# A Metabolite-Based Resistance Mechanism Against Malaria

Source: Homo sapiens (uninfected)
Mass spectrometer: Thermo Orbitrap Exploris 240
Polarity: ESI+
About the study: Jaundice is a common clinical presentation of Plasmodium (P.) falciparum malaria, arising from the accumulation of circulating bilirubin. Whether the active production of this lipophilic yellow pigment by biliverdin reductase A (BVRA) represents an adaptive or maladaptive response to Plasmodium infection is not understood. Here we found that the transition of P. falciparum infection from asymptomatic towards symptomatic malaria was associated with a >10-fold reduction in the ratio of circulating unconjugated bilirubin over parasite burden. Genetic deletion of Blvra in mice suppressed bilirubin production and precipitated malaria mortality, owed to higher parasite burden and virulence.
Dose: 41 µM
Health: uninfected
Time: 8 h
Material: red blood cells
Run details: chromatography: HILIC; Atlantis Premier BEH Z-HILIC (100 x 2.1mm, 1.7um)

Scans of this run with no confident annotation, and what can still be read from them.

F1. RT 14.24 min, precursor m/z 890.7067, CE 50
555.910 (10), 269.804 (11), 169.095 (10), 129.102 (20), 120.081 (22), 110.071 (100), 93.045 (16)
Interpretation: No formula scored well. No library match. The spectrum may be mixed.

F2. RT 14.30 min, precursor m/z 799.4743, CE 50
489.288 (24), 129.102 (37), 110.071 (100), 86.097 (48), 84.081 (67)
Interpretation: No formula scored well. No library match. The spectrum may be mixed.

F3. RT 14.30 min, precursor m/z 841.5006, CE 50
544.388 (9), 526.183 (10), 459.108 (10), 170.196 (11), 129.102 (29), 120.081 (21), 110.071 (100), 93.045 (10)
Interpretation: No formula scored well. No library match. The spectrum may be mixed.

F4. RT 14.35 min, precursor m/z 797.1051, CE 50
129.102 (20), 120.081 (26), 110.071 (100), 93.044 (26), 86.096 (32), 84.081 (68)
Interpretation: No formula scored well. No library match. The spectrum may be mixed.

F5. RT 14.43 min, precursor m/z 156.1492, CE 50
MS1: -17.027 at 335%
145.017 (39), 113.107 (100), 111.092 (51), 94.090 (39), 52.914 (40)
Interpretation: Ion C8H18N3+, likely [M+H]+ of C8H17N3; structure open.
Peak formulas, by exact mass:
111.092: C6H11N2+ (loss of C2H7N)
113.107: C6H13N2+ (loss of C2H5N)
Ranked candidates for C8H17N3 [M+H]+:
44% 1-Ethyl-3-(3-dimethylaminopropyl)carbodiimide, CCN=C=NCCCN(C)C
4% 2-(2-propyl-4,5-dihydroimidazol-1-yl)ethanamine, CCCC1=NCCN1CCN
4% 2-(3-ethyl-1,2-dihydroimidazol-5-yl)-N-methylethanamine, CCN1C=C(CCNC)NC1
48% none of these

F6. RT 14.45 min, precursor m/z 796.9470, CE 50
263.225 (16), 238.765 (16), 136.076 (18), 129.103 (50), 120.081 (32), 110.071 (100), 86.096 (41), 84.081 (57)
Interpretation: No formula scored well. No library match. The spectrum may be mixed.

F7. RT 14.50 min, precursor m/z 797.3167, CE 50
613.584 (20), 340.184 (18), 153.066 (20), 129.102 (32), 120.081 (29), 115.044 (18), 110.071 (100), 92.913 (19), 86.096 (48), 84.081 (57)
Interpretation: No formula scored well. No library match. The spectrum may be mixed.

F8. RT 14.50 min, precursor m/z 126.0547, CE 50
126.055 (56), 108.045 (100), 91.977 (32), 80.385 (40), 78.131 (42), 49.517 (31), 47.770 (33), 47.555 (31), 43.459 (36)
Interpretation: The ion is C6H8NO2+. A better scan would help confirm this. Much of the strong signal is not assigned to this ion. The spectrum may be mixed.

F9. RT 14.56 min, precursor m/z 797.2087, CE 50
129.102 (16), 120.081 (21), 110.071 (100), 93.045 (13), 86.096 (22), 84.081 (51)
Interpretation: No formula scored well. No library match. The spectrum may be mixed.

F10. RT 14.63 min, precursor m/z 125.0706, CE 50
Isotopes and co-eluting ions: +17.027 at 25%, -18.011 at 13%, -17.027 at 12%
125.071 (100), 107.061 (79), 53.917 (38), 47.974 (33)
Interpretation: Ion C6H9N2O+, likely [M+H]+ of C6H8N2O; structure open.
Peak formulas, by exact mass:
107.061: C6H7N2+ (loss of H2O)
125.071: C6H9N2O+ precursor
Ranked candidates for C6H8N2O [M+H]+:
12% 4-aminopyridine-3-methanol, Nc1ccncc1CO
6% (2-amino-3-pyridinyl)methanol, Nc1ncccc1CO
4% 1H-1,4-diazepin-6-ylmethanol, OCC1=CNC=CN=C1
78% none of these

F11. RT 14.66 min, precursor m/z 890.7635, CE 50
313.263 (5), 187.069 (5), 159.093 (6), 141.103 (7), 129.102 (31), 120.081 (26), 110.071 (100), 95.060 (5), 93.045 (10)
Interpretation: No formula scored well. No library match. The spectrum may be mixed.

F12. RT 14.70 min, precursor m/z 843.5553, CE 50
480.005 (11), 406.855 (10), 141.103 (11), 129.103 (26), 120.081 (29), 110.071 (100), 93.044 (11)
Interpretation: No formula scored well. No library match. The spectrum may be mixed.

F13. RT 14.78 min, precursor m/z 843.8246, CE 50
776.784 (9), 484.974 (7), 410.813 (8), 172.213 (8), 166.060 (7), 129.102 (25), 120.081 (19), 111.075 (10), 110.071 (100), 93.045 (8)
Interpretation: No formula scored well. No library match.

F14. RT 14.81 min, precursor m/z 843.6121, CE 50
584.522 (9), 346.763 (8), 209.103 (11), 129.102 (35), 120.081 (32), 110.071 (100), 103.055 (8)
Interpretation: No formula scored well. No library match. The spectrum may be mixed.

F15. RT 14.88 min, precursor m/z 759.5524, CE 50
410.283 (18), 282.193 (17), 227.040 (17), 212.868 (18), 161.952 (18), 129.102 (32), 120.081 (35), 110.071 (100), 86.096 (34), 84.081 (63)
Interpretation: No formula scored well. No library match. The spectrum may be mixed.

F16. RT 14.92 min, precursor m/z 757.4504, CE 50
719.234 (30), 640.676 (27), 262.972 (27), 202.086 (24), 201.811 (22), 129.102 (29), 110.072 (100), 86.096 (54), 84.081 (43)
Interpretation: No formula scored well. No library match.

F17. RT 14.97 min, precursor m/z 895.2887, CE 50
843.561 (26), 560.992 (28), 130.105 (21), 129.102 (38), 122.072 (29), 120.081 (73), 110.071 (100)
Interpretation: No formula scored well. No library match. The spectrum may be mixed.

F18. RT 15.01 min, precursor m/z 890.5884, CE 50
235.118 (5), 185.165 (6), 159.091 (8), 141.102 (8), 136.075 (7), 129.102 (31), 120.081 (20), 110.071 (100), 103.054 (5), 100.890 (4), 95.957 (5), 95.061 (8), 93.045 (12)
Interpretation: No formula scored well. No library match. The spectrum may be mixed.

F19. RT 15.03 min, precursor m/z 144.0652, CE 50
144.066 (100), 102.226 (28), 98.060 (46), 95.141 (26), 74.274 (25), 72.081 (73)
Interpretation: Ion C6H10NO3+, likely [M+H]+ of C6H9NO3; structure open. A better scan would help confirm this. The spectrum may be mixed.
Peak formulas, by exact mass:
72.081: C4H10N+ (loss of C2O3)
98.060: C5H8NO+ (loss of CH2O2)
144.066: C6H10NO3+ precursor
Ranked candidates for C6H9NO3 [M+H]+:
34% Trimethadione, CN1C(=O)OC(C)(C)C1=O
66% none of these
